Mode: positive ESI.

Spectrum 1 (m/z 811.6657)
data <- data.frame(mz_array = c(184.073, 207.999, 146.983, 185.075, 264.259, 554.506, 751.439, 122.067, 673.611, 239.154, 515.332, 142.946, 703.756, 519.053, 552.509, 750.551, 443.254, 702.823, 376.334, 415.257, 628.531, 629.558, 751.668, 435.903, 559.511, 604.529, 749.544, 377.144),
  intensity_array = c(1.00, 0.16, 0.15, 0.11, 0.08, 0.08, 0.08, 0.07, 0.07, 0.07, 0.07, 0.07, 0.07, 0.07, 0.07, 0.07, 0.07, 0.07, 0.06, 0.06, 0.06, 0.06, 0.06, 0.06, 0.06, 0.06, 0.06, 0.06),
  ann = c(NA, "C5H7NO6P+", "C4H4O4P+", NA, NA, NA, NA, NA, NA, NA, NA, NA, NA, NA, NA, NA, NA, NA, NA, NA, NA, NA, NA, NA, NA, NA, NA, NA))
Likely formula C47H91N2O6P ([M+H]+, ion C47H92N2O6P+). Class: Sphingolipids. RT = 7.2 min

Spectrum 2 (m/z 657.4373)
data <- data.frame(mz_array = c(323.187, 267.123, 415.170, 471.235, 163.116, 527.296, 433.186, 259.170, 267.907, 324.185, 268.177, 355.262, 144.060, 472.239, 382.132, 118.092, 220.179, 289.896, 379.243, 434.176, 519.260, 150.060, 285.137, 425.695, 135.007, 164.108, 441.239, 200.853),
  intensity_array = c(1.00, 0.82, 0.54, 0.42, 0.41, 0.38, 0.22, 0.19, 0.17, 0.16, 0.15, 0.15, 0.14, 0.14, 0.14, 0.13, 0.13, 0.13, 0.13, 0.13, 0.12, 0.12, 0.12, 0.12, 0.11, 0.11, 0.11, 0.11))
Composition C39H61O8+; not identified further. A better scan would help confirm this. RT = 8.5 min

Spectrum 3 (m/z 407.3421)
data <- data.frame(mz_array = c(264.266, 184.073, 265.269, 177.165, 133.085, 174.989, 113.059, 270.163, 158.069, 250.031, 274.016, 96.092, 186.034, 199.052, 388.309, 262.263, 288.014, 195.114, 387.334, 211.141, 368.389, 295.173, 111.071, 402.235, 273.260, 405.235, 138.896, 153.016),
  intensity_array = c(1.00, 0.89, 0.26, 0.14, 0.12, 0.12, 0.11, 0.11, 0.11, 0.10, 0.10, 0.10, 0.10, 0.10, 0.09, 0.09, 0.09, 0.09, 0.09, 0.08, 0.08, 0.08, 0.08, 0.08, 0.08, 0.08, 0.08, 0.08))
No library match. No formula scored well. RT = 9.1 min

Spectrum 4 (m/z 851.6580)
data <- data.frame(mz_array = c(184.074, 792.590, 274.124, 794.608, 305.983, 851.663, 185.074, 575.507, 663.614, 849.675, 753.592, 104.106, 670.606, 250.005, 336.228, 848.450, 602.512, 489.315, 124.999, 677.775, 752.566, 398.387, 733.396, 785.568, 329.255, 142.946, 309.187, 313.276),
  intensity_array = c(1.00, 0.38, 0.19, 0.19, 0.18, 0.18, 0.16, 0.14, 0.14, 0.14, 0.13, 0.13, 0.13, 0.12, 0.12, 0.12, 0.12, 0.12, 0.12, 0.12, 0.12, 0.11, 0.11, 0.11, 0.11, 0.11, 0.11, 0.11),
  ann = c(NA, "C44H84NNaO7P+ (loss of C3H9N)", NA, NA, NA, "C47H93N2NaO7P+ (precursor)", NA, NA, NA, NA, NA, "C5H14NO+", NA, NA, NA, NA, NA, NA, NA, NA, NA, NA, NA, NA, NA, NA, NA, NA))
Ion formula probably C47H93N2NaO7P+. Another ion of the same compound would help confirm this. RT = 9.2 min

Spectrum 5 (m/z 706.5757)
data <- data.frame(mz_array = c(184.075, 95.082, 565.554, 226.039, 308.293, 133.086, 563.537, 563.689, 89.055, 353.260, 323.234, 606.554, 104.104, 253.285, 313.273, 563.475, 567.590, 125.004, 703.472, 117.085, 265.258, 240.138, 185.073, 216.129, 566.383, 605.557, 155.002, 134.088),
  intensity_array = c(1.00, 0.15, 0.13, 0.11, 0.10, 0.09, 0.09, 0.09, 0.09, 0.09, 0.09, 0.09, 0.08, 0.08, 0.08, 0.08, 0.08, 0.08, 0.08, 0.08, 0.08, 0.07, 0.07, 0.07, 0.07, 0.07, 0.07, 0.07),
  ann = c(NA, NA, "C37H73O3+", NA, "C20H38NO+", NA, "C37H71O3+", NA, NA, NA, NA, "C35H77NO4P+", NA, NA, "C19H37O3+", "C32H68O5P+", NA, NA, NA, NA, NA, "C16H18NO+", NA, NA, NA, "C36H78O4P+", NA, NA))
Ion formula probably C39H81NO7P+. RT = 9.4 min

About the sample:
Study organism: Homo sapiens
Acquired on: maXis
Preparation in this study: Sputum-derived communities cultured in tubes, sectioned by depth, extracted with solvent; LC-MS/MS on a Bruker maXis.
Run details: material: sputum culture section
Project: 3D WinCF Tubes
